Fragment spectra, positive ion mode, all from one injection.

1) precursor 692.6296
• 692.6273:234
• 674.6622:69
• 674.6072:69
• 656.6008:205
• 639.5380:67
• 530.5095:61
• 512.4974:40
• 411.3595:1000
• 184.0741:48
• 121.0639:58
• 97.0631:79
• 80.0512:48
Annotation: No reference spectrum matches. Tentative formulas, best first: C42H82N3O4+ 0.28. RT = 10.4 min

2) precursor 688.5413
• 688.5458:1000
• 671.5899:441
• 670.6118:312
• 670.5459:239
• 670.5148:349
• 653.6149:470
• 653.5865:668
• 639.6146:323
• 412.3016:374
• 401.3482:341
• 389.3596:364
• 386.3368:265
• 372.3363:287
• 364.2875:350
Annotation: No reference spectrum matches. Formula: undetermined. RT = 10.3 min

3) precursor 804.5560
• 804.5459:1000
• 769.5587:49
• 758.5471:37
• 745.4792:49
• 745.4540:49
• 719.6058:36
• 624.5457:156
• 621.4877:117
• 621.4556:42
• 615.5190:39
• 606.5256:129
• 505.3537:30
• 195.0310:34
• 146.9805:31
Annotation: Ion C46H79NO8P+, likely [M+H-H2O]+ of C46H80NO9P; structure open. A better scan would help confirm this. RT = 10.4 min.
Peak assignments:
- 804.5459 = C46H79NO8P+ (precursor)
- 758.5471 = C45H77NO6P+ (loss of CH2O2)
- 745.4792 = C43H70O8P+ (loss of C3H9N)

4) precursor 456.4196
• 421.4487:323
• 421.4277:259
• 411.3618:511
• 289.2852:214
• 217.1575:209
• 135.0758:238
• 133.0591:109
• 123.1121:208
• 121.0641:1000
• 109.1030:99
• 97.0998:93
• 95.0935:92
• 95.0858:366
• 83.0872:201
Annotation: Ion formula probably C31H54NO+. RT = 10.4 min.
Peak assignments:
- 411.3618 = C29H47O+ (loss of C2H7N)
- 217.1575 = C15H21O+
- 121.0641 = C8H9O+
- 95.0858 = C7H11+
Structure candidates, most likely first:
- CC(C)CCCC(C)C1CCC2C3CCC4CC(=O)C(=CCN(C)C)CC4(C)C3CCC12C as [M+H]+, p=6%
- CCCCCCCCCCCCCCCCCCCCCCC(=O)NCCc1ccc(O)cc1 as [M+H-H2O]+ (in silico), p=4%
- other, p=90%

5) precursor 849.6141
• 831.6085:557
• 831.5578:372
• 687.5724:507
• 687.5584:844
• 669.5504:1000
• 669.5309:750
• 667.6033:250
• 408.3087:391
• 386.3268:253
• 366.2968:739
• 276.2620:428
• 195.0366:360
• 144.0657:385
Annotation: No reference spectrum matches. Formula: undetermined. Losses from the precursor: C6H10O5 to 687.5584, C6H12O6 to 669.5504. Small ions: 144.0657 C6H10NO3+. RT = 10.3 min

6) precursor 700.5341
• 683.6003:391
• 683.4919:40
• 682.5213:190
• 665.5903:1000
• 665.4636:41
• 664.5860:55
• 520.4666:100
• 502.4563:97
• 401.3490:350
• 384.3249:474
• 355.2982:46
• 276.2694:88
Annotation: Ion formula probably C39H74NO9+. Some main peaks are unassigned, so the spectrum may be mixed. RT = 10.3 min

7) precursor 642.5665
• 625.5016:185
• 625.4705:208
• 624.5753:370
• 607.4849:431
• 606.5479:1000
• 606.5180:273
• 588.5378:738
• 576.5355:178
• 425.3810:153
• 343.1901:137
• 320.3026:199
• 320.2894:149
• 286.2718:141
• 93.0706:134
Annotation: Ion formula probably C38H76NO6+. RT = 10.3 min.
Peak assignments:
- 606.5479 = C38H72NO4+ (loss of 2 H2O)
- 606.5180 = C38H70O5+•
- 588.5378 = C38H70NO3+ (loss of 3 H2O)
- 576.5355 = C37H70NO3+ (loss of CH6O3)
- 93.0706 = C7H9+

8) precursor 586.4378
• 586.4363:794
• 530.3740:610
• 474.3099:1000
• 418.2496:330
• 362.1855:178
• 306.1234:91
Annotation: Ion C36H61NO3P+, likely [M+H]+ of C36H60NO3P; structure open. Class: Benzene and substituted derivatives. RT = 10.5 min.
Peak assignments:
- 586.4363 = C36H61NO3P+ (precursor)
- 530.3740 = C32H53NO3P+ (loss of C4H8)
- 474.3099 = C28H45NO3P+
- 418.2496 = C24H37NO3P+
- 362.1855 = C20H29NO3P+
- 306.1234 = C16H21NO3P+
Structure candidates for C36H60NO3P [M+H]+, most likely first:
- CCCCN(CCCC)P(=O)(Oc1ccc(C(C)(C)C)cc1C(C)(C)C)Oc1ccc(C(C)(C)C)cc1C(C)(C)C (in silico), p=11%
- CC(C)(C)c1cc(C(C)(C)C)c(OP(N)(=O)Oc2c(C(C)(C)C)cc(C(C)(C)C)cc2C(C)(C)C)c(C(C)(C)C)c1 (in silico), p=3%
- other, p=86%

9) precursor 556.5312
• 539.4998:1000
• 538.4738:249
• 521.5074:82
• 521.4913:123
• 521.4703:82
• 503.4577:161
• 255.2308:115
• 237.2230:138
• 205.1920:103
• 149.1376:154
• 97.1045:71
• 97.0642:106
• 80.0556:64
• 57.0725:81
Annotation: Ion C34H70NO4+, likely [M+NH4]+ of C34H66O4; structure open. Class: Fatty Acyls. RT = 10.4 min.
Peak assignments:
- 539.4998 = C34H67O4+ (loss of NH3)
- 521.4913 = C34H65O3+ (loss of H2O + NH3)
- 255.2308 = C16H31O2+
- 97.0642 = C6H9O+
Structure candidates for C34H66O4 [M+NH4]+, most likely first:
- 3-octadecanoyloxyhexadecanoic acid, CCCCCCCCCCCCCCCCCC(=O)OC(CCCCCCCCCCCCC)CC(=O)O, p=12%
- FAHFA 34:0, CCCCCCCCCCCCCCCC(=O)OC(CCCCCCCCC)CCCCCCCC(=O)O, p=8%
- 3-icosanoyloxytetradecanoic acid, CCCCCCCCCCCCCCCCCCCC(=O)OC(CCCCCCCCCCC)CC(=O)O, p=6%
- 2-icosanoyloxytetradecanoic acid, CCCCCCCCCCCCCCCCCCCC(=O)OC(CCCCCCCCCCCC)C(=O)O, p=5%
- 2-octadecanoyloxyhexadecanoic acid, CCCCCCCCCCCCCCCCCC(=O)OC(CCCCCCCCCCCCCC)C(=O)O, p=5%
- other, p=64%

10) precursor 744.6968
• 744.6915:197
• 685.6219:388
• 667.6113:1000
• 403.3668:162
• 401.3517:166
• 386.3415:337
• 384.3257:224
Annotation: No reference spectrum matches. Tentative formulas, best first: C47H90N3O3+ 0.39. Losses from the precursor: C3H9N to 685.6219. RT = 10.4 min

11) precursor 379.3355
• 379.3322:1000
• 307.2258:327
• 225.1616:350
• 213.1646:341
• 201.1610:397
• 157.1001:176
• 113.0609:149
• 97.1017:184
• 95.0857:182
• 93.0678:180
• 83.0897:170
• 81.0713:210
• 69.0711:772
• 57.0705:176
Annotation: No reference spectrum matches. Formula: undetermined. Small ions: 97.1017 C7H13+, 95.0857 C7H11+, 57.0705 C4H9+. RT = 10.4 min

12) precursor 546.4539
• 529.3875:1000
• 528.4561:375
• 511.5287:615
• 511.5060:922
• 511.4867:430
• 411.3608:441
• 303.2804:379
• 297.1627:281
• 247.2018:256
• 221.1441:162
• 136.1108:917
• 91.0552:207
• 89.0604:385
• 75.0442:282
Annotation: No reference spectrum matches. Formula: undetermined. Small ions: 91.0552 C7H7+, 89.0604 C4H9O2+, 75.0442 C3H7O2+. Often a marker: 91.0552 (benzyl or tropylium), 89.0604 (polyethylene glycol unit); isomers are possible. RT = 10.3 min

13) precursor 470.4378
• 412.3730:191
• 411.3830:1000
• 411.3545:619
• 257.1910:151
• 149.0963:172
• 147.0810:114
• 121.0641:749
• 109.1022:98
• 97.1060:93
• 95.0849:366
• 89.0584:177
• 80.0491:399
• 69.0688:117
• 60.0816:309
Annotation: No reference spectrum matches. Formula: undetermined. Small ions: 95.0849 C7H11+, 80.0491 C5H6N+, 69.0688 C5H9+, 60.0816 C3H10N+. RT = 10.4 min

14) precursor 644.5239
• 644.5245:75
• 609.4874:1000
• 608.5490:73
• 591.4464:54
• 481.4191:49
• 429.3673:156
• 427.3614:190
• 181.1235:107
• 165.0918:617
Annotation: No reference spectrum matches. Formula: undetermined. Losses from the precursor: H2O + NH3 to 609.4874. Small ions: 165.0918 C10H13O2+. RT = 10.3 min

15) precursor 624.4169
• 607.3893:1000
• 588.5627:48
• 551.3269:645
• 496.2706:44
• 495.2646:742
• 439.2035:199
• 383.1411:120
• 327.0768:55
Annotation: Ion formula probably C38H59NO4P+. RT = 10.4 min.
Peak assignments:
- 607.3893 = C38H56O4P+ (loss of NH3)
- 551.3269 = C34H48O4P+ (loss of C4H11N)
- 495.2646 = C30H40O4P+
- 439.2035 = C26H32O4P+
- 383.1411 = C22H24O4P+
- 327.0768 = C18H16O4P+
Structure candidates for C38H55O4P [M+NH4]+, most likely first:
- CC(C)(C)c1ccc(OP(=O)(Oc2ccc(C(C)(C)C)cc2C(C)(C)C)Oc2ccc(C(C)(C)C)cc2C(C)(C)C)cc1 (in silico), p=17%
- other, p=83%

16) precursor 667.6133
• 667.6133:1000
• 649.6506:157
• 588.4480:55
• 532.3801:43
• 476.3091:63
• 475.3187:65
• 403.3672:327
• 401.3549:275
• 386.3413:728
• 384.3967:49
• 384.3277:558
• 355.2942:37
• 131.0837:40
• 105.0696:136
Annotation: Ion C44H79N2O2+, likely [M+H]+ of C44H78N2O2; structure open. RT = 10.4 min.
Peak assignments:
- 667.6133 = C44H79N2O2+ (precursor)
- 403.3672 = C26H47N2O+
- 401.3549 = C26H45N2O+
- 386.3413 = C26H44NO+
- 384.3277 = C26H42NO+
- 105.0696 = C8H9+
Structure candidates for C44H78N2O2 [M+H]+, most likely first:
- CCCCCCCCC=CCCCCCCCC(=O)NCc1cccc(CNC(=O)CCCCCCCCCCCCCCCCC)c1 (in silico), p=11%
- CCCCCCCCC=CCCCCCCCC(=O)NCc1ccc(CNC(=O)CCCCCCCCCCCCCCCCC)cc1 (in silico), p=6%
- other, p=83%

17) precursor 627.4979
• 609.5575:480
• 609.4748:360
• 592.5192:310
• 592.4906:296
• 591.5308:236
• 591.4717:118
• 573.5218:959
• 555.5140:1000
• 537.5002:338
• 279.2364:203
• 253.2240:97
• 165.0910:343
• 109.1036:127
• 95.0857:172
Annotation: Ion formula probably C40H67O5+. RT = 10.3 min

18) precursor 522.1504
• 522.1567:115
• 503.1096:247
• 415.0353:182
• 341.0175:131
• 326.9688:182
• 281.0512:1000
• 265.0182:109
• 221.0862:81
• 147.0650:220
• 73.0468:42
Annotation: Likely siloxane background ion. RT = 10.3 min

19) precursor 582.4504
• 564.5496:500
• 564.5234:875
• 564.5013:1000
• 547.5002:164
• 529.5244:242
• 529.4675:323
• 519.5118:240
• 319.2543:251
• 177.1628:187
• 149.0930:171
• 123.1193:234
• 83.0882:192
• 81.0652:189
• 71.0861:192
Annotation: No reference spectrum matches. Formula: undetermined. Small ions: 71.0861 C5H11+. RT = 10.3 min

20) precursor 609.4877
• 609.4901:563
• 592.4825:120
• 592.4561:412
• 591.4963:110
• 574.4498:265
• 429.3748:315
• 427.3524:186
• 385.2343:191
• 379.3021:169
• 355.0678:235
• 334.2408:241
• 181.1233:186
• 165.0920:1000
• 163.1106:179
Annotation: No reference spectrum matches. Formula: undetermined. Losses from the precursor: H2O + NH3 to 574.4498. Small ions: 165.0920 C10H13O2+. RT = 10.3 min

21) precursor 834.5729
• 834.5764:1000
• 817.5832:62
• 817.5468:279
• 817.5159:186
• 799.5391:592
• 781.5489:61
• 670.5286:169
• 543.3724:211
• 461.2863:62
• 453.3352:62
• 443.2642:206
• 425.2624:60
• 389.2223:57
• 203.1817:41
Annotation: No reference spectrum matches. Formula: undetermined. Losses from the precursor: NH3 to 817.5468, H2O + NH3 to 799.5391. RT = 10.3 min

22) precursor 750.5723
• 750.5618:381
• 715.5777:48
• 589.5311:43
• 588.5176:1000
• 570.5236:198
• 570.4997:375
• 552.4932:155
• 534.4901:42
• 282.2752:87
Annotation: A weak lead: HexCer 34:0;O5, C40H79NO11, [M+H]+. RT = 10.3 min.
Peak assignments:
- 588.5176 = C34H70NO6+
- 570.5236 = C38H68NO2+
- 570.4997 = C38H66O3+•
- 552.4932 = C38H64O2+•

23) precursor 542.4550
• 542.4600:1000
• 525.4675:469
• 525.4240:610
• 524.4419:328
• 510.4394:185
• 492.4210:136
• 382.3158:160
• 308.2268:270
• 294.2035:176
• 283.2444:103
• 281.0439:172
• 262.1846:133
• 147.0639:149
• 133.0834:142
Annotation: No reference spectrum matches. Formula: undetermined. Losses from the precursor: H2O to 524.4419. RT = 10.3 min

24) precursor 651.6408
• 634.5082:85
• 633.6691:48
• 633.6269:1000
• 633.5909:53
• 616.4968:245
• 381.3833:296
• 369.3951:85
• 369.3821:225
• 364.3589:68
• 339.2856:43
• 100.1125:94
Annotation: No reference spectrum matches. Tentative formulas, best first: C41H83N2O3+ 0.92. The first would be C41H82N2O3 as [M+H]+. Under C41H83N2O3+: peaks explained: 633.6269 C41H81N2O2+, 381.3833 C24H49N2O+, 369.3821 C23H49N2O+, 364.3589 C24H46NO+, 100.1125 C6H14N+. RT = 10.3 min

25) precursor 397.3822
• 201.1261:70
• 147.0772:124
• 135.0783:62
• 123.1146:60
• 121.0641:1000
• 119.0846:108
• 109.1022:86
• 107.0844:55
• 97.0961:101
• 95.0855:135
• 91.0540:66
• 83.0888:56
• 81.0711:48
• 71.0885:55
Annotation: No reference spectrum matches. Formula: undetermined. Small ions: 109.1022 C8H13+, 95.0855 C7H11+, 91.0540 C7H7+. RT = 10.3 min

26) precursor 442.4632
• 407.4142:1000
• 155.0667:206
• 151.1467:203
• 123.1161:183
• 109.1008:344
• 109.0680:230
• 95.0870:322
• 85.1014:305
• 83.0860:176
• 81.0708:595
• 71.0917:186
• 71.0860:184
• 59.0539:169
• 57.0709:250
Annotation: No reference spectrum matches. Tentative formulas, best first: C28H60NO2+ 0.50. The first would be C28H59NO2 as [M+H]+. Under C28H60NO2+: fragments: 123.1161 C9H15+, 109.1008 C8H13+, 85.1014 C6H13+, 83.0860 C6H11+, 81.0708 C6H9+, 71.0860 C5H11+, 57.0709 C4H9+. RT = 10.3 min

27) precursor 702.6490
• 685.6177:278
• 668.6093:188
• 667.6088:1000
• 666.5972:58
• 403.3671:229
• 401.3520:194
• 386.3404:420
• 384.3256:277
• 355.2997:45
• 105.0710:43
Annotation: Ion formula probably C44H84N3O3+. This ion alone may not settle the call. RT = 10.4 min.
Peak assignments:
- 667.6088 = C44H79N2O2+ (loss of H2O + NH3)
- 403.3671 = C26H47N2O+
- 401.3520 = C26H45N2O+
- 386.3404 = C26H44NO+
- 384.3256 = C26H42NO+
- 355.2997 = C25H39O+

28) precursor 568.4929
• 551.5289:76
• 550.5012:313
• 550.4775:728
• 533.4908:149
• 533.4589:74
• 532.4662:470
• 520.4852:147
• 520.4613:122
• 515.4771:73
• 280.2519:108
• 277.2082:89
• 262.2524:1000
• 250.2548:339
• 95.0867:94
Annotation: Ion formula probably C34H66NO5+. A better scan would help confirm this. RT = 10.4 min

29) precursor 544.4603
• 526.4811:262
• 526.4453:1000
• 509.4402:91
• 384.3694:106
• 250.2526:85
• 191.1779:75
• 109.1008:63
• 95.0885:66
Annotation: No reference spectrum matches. Tentative formulas, best first: C31H62NO6+ 0.11. Small ions: 109.1008 C8H13+. RT = 10.3 min

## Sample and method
Source given for the study: unidentified soil organisms
MS platform: TripleTOF 5600
Material: soil
Method: positive mode, TripleTOF 5600
Study: Nitrogen deposition soil samples
Repository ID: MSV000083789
